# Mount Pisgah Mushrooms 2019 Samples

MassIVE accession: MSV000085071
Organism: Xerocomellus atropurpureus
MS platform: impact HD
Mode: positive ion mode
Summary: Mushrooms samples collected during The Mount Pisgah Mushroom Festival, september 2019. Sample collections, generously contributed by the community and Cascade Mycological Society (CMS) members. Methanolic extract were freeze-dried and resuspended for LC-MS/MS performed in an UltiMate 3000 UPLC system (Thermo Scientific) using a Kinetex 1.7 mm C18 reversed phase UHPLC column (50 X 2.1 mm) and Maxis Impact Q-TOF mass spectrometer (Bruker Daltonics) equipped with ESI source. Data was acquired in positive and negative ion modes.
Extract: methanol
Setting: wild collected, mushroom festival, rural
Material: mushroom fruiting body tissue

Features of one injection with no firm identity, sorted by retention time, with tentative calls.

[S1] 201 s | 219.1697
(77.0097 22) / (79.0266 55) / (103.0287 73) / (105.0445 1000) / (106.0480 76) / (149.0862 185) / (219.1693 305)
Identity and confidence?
Tentative formulas, best first: C10H23N2O3+, score 0.19. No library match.

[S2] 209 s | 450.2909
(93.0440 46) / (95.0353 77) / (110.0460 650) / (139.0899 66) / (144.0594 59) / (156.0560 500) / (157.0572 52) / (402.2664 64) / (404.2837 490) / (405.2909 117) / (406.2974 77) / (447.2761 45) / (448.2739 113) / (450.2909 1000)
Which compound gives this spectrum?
Losses from the precursor: CH2O2 to 404.2837. Low-mass fragments fit 93.0440 C5H5N2+. Tentative formulas, best first: C23H40N5O2S+, score 0.11. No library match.

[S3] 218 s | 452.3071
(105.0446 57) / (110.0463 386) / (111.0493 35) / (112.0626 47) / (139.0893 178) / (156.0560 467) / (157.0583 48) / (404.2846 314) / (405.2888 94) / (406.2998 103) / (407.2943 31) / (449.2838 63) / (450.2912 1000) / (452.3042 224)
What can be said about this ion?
Losses from the precursor: CH2O2 to 406.2998. Low-mass fragments fit 105.0446 C6H5N2+. No formula scored well. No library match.

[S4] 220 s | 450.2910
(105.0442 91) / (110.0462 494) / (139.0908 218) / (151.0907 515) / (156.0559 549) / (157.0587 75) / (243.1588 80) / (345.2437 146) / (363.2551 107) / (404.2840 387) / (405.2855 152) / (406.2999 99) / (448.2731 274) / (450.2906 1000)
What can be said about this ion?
Losses from the precursor: CO2 to 406.2999, CH2O2 to 404.2840. Low-mass fragments fit 105.0442 C6H5N2+. Tentative formulas, best first: C23H40N5O2S+, score 0.11. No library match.

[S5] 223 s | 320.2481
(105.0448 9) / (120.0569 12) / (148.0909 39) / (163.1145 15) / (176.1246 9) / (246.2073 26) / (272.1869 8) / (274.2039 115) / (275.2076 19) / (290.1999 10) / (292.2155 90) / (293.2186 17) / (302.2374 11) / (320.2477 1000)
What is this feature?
Losses from the precursor: C2H4 to 292.2155. Low-mass fragments fit 105.0448 C6H5N2+. No formula scored well. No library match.

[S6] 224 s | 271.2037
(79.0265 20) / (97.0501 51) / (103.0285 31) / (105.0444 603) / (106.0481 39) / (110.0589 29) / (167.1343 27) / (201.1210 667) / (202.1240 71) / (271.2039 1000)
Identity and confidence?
No formula scored well. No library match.

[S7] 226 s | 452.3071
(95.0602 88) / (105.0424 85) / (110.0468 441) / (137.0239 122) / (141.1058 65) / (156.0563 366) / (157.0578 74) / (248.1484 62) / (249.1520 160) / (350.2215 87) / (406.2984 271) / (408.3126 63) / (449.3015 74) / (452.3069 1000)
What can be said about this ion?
Low-mass fragments fit 95.0602 C5H7N2+. No formula scored well. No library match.

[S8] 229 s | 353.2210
(105.0447 64) = C6H5N2+ / (195.0836 35) / (211.0477 36) = C10H8N2NaO2+ loss of C10H22 / (229.0618 37) / (247.0720 38) / (266.1397 55) = C15H19N2NaO+• / (284.1526 320) / (285.1546 57) / (287.1055 31) / (333.1686 32) / (334.1677 30) / (351.1732 30) / (351.2061 33) / (353.2201 1000) = precursor
Identity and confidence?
Ion formula probably C20H30N2NaO2+. A better scan would help confirm this. Confidence 0.69.

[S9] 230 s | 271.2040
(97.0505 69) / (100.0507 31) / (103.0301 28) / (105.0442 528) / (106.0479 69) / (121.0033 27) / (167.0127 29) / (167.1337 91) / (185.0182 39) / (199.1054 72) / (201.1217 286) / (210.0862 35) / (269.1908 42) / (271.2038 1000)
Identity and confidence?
No formula scored well. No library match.

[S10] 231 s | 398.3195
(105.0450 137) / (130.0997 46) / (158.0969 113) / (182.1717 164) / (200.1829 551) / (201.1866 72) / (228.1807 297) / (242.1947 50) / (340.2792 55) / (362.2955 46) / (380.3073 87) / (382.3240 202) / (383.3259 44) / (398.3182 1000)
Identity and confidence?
Losses from the precursor: H2O to 380.3073. Low-mass fragments fit 158.0969 C11H12N+, 105.0450 C6H5N2+. No formula scored well. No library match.

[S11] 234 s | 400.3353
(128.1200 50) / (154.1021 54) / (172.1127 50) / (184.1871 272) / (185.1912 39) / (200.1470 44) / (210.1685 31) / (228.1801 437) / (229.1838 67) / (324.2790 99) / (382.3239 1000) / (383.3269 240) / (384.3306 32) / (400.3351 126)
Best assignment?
Losses from the precursor: H2O to 382.3239. Low-mass fragments fit 172.1127 C12H14N+. No formula scored well. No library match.

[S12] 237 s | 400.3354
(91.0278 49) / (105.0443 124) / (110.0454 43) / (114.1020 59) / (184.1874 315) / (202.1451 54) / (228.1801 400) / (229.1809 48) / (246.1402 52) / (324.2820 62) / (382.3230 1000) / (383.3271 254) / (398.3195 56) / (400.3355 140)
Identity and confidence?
Losses from the precursor: H2O to 382.3230. Low-mass fragments fit 114.1020 C5H12N3+, 105.0443 C6H5N2+. No formula scored well. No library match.

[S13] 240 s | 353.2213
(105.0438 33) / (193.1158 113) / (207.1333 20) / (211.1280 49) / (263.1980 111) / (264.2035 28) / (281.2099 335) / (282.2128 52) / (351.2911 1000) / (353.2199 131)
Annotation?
Ion formula probably C20H30N2NaO2+. A better scan would help confirm this. Some main peaks are unassigned, so the spectrum may be mixed.

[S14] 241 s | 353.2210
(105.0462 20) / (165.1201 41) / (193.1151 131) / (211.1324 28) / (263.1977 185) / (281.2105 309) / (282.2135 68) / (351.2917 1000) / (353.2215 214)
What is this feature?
Ion formula probably C20H30N2NaO2+. A better scan would help confirm this. Some main peaks are unassigned, so the spectrum may be mixed.

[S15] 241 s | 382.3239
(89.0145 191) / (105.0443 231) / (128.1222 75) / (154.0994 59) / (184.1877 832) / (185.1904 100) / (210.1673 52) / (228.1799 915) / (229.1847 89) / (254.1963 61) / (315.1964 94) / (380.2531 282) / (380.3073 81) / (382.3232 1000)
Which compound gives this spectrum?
Low-mass fragments fit 105.0443 C6H5N2+. No formula scored well. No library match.
